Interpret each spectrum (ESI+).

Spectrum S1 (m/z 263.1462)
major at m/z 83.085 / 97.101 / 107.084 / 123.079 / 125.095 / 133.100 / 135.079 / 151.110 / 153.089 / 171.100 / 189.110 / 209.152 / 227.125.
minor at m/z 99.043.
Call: Tentatively the lipid MG 9:1;O2 (C12H22O6, [M+H]+). This scan alone may not settle the call. tR 3.4 min.
Peak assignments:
- 227.125 C12H19O4+ loss of 2 H2O
- 189.110 C9H17O4+ loss of C3H6O2
- 171.100 C9H15O3+ loss of C3H8O3
- 153.089 C9H13O2+
- 151.110 C10H15O+
- 135.079 C9H11O+
- 133.100 C10H13+
- 125.095 C8H13O+
- 123.079 C8H11O+
- 107.084 C8H11+
- 99.043 C5H7O2+
- 97.101 C7H13+
- 83.085 C6H11+

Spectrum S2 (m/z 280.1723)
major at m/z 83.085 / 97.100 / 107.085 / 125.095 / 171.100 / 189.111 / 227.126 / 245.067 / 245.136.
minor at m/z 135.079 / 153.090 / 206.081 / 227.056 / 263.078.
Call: Mass differences fit H2O + NH3 to 245.136. Low-mass fragments fit 97.100 C7H13+, 83.085 C6H11+. No confident formula. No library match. tR 3.4 min.

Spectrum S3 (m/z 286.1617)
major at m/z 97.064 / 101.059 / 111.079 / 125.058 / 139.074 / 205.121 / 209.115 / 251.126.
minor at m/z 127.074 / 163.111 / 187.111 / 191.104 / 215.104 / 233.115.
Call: Best ion formula, uncertain: C14H24NO5+. tR 3.4 min.
Peak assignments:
- 251.126 C14H19O4+ loss of H2O + NH3
- 233.115 C14H17O3+ loss of 2 H2O + NH3
- 215.104 C14H15O2+ loss of H9NO3
- 209.115 C12H17O3+ loss of C2H7NO2
- 205.121 C13H17O2+ loss of CH7NO3
- 191.104 C12H15O2+ loss of C2H9NO3
- 187.111 C13H15O+ loss of CH9NO4
- 163.111 C11H15O+
- 139.074 C8H11O2+
- 127.074 C7H11O2+
- 125.058 C7H9O2+
- 111.079 C7H11O+
- 101.059 C5H9O2+
- 97.064 C6H9O+

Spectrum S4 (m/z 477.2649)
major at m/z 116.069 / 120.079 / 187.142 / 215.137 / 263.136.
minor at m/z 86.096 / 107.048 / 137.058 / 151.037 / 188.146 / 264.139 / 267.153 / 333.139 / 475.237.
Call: Low-mass fragments fit 116.069 C5H10NO2+, 86.096 C5H12N+. No confident formula. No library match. tR 3.5 min.

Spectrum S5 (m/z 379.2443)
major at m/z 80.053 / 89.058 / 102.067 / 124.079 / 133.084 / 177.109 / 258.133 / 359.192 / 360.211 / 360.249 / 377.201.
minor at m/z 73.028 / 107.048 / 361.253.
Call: Low-mass fragments fit 89.058 C4H9O2+, 73.028 C3H5O2+. No confident formula. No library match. tR 3.6 min.

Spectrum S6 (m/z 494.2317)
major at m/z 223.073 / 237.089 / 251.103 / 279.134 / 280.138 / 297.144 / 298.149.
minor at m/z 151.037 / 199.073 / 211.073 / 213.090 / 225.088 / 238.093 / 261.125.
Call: Tentative formulas, best first: C25H37NO7P+ (97% of fragment height). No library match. tR 3.7 min.

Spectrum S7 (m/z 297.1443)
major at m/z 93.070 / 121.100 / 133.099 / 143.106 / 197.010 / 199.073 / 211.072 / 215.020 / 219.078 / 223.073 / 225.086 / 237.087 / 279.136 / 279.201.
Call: Tentative formulas, best first: C14H21N2O5+ (78% of fragment height); C12H26O6P+ (74% of fragment height). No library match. tR 3.7 min.

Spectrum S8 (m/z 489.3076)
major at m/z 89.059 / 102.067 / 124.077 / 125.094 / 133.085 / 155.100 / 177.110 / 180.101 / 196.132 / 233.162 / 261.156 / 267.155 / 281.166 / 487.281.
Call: Low-mass fragments fit 124.077 C7H10NO+, 89.059 C4H9O2+. No confident formula. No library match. tR 3.8 min.

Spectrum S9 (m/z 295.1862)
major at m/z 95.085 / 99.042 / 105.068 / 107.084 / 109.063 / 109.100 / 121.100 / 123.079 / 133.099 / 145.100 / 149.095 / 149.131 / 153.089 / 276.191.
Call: Tentative formulas, best first: C12H27N2O6+ (91% of fragment height). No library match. tR 3.9 min.

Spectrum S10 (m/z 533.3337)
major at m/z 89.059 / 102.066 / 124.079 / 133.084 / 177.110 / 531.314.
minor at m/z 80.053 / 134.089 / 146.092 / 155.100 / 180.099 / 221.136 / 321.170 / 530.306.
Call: Low-mass fragments fit 89.059 C4H9O2+. No confident formula. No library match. tR 3.9 min.

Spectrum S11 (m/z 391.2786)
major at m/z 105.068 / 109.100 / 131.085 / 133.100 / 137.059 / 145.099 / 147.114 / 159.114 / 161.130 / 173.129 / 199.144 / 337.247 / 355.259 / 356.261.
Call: Mass differences fit 2 H2O to 355.259, 3 H2O to 337.247. Tentative formulas, best first: C19H39N2O6+ (85% of fragment height). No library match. tR 4.0 min.

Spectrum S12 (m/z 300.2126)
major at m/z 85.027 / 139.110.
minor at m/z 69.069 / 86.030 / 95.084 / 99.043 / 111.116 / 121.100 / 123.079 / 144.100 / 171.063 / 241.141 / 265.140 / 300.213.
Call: Low-mass fragments fit 111.116 C8H15+, 69.069 C5H9+. No confident formula. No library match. tR 4.0 min.

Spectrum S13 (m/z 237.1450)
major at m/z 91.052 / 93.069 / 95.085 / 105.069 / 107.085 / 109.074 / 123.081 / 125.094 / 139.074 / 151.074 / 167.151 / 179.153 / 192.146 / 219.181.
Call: No confident formula. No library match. tR 4.0 min.

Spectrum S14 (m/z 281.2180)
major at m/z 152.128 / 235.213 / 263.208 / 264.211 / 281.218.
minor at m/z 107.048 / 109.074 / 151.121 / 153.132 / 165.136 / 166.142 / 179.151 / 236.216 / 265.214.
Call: Mass differences fit H2O to 263.208, CH2O2 to 235.213. No confident formula. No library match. tR 4.1 min.

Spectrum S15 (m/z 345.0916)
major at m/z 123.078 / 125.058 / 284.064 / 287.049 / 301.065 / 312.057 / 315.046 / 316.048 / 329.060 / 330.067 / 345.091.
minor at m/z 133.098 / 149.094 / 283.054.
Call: Best ion formula, uncertain: C17H17N2O4S+. tR 4.2 min.
Peak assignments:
- 345.091 precursor
- 329.060 C16H13N2O4S+ loss of CH4
- 315.046 C15H11N2O4S+ loss of C2H6
- 301.065 C15H13N2O3S+ loss of C2H4O
- 287.049 C14H11N2O3S+ loss of C3H6O
- 283.054 C15H11N2O2S+ loss of C2H6O2
- 125.058 C7H9O2+
- 123.078 C8H11O+
Candidates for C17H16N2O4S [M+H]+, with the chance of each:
- 39% COc1cc2c(=O)n(-c3ccccc3)c(=S)[nH]c2c(OC)c1OC
- 4% COc1cc(C=C2N=C(c3cccs3)NC2=O)cc(OC)c1OC
- 57% none of these

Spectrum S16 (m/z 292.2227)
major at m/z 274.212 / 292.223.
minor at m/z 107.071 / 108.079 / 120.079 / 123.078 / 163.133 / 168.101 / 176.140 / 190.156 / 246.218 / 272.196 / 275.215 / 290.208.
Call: Mass differences fit H2O to 274.212, CH2O2 to 246.218. Tentative formulas, best first: C13H30N3O4+ (86% of fragment height). If right, neutral C13H29N3O4, [M+H]+. If C13H30N3O4+: peaks explained: 274.212 C13H28N3O3+, 246.218 C12H28N3O2+, 176.140 C7H18N3O2+, 163.133 C8H19O3+, 120.079 C8H10N+, 108.079 C7H10N+, 107.071 C4H11O3+. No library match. tR 4.2 min.

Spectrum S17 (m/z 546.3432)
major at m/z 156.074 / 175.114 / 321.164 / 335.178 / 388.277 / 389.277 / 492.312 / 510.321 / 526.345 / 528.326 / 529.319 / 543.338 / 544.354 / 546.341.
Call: Mass differences fit H2O to 528.326, 2 H2O to 510.321, 3 H2O to 492.312. No confident formula. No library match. tR 4.3 min.

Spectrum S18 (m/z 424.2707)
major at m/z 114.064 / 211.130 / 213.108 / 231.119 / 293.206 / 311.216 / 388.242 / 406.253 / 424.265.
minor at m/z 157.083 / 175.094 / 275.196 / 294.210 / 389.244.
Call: Low-mass fragments fit 114.064 C4H8N3O+. No confident formula. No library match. tR 4.3 min.

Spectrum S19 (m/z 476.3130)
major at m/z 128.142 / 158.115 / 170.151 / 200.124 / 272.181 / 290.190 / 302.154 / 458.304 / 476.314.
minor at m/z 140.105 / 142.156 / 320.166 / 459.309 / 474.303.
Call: Mass differences fit H2O to 458.304. Low-mass fragments fit 128.142 C8H18N+. No confident formula. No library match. tR 4.3 min.

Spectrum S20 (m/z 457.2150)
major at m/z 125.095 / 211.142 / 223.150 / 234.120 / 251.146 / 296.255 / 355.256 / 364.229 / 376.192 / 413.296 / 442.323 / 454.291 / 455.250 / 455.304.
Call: No confident formula. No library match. tR 4.4 min.

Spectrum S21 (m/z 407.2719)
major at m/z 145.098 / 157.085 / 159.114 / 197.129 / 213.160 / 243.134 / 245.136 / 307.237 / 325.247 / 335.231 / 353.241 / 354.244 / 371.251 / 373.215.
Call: Mass differences fit 2 H2O to 371.251, 3 H2O to 353.241. No confident formula. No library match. tR 4.4 min.

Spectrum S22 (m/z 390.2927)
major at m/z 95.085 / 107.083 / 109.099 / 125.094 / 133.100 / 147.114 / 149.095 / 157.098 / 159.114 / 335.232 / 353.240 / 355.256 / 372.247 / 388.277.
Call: Mass differences fit H2O + NH3 to 355.256. No confident formula. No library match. tR 4.5 min.

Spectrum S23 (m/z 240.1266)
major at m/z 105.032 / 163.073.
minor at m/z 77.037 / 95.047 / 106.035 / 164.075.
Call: Tentative formulas, best first: C12H19ClN3+ (59% of fragment height). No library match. tR 4.5 min.

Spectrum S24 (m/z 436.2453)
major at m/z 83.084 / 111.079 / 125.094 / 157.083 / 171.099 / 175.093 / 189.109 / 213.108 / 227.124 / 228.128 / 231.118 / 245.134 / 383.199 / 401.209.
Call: Mass differences fit H2O + NH3 to 401.209. Low-mass fragments fit 83.084 C6H11+. No confident formula. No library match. tR 4.6 min.

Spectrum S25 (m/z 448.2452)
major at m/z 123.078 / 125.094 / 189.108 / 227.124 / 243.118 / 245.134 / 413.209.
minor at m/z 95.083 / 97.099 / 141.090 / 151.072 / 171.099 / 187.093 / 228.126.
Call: Mass differences fit H2O + NH3 to 413.209. Low-mass fragments fit 97.099 C7H13+. No confident formula. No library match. tR 4.6 min.

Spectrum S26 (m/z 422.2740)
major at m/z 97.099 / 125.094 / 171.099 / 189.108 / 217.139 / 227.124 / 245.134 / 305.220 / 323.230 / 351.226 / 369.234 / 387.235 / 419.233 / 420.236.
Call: Best ion formula, uncertain: C20H40NO8+. This ion alone may not settle the call. Much of the strong signal is not assigned to this ion. tR 4.6 min.

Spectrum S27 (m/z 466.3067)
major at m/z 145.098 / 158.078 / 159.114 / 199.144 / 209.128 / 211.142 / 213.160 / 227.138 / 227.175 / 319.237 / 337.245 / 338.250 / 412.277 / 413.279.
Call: Mass differences fit 3 H2O to 412.277. Tentative formulas, best first: C28H40N3O3+ (87% of fragment height). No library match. tR 4.7 min.

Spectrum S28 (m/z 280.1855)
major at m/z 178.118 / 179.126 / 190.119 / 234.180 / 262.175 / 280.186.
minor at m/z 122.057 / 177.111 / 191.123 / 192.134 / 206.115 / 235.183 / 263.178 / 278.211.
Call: Mass differences fit H2O to 262.175, CH2O2 to 234.180. No confident formula. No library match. tR 4.7 min.

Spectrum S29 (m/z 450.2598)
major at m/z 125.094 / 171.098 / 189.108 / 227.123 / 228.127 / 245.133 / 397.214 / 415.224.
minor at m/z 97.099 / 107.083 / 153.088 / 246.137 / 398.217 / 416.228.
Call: Mass differences fit H2O + NH3 to 415.224. Low-mass fragments fit 97.099 C7H13+. Tentative formulas, best first: C23H36N3O6+ (95% of fragment height). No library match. tR 4.8 min.

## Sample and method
Organism: Homo sapiens
MS platform: impact
Study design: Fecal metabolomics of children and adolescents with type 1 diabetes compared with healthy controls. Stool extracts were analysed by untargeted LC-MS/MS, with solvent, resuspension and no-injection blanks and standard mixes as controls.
Run details: extract: methanol-water (1:1); clinical group: healthy; method: C18 reverse phase, positive ESI, Bruker Maxis Impact; material: feces
Data set: SEED Grants - - Fecal
Tags: GNPS, SEED Grants, Metabolomics, Fecal
